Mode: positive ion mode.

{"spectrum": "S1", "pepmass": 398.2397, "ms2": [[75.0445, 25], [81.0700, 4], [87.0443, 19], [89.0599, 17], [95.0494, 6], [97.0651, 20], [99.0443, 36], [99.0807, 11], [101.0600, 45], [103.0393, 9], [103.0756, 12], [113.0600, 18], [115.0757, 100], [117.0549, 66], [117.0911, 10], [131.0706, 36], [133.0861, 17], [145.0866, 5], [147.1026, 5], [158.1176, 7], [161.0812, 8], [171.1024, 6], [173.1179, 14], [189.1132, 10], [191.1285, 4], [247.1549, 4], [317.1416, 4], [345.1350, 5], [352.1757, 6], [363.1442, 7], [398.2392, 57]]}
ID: C17H36NO9+; most likely C17H32O9 as [M+NH4]+. No structure assigned. This scan alone may not settle the call. Estimated probability 0.84. Elutes at 5.2 min.
Structure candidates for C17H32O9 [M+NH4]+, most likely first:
O=C(O)CCCCCC(=O)OCCOCCOCCOCCOCCO (in silico): 13%
none of these: 87%
Fragment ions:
398.2392 precursor
247.1549 C12H23O5+ loss of C5H13NO4
191.1285 C9H19O4+
189.1132 C9H17O4+
173.1179 C9H17O3+
171.1024 C9H15O3+
161.0812 C7H13O4+
158.1176 C8H16NO2+
147.1026 C7H15O3+
145.0866 C7H13O3+
131.0706 C6H11O3+
117.0911 C6H13O2+
117.0549 C5H9O3+
115.0757 C6H11O2+
113.0600 C6H9O2+
103.0756 C5H11O2+
103.0393 C4H7O3+
101.0600 C5H9O2+
99.0807 C6H11O+
99.0443 C5H7O2+
97.0651 C6H9O+
95.0494 C6H7O+
89.0599 C4H9O2+
87.0443 C4H7O2+
81.0700 C6H9+
75.0445 C3H7O2+

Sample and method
Source given for the study: environmental samples
Acquired on: Q Exactive
Sample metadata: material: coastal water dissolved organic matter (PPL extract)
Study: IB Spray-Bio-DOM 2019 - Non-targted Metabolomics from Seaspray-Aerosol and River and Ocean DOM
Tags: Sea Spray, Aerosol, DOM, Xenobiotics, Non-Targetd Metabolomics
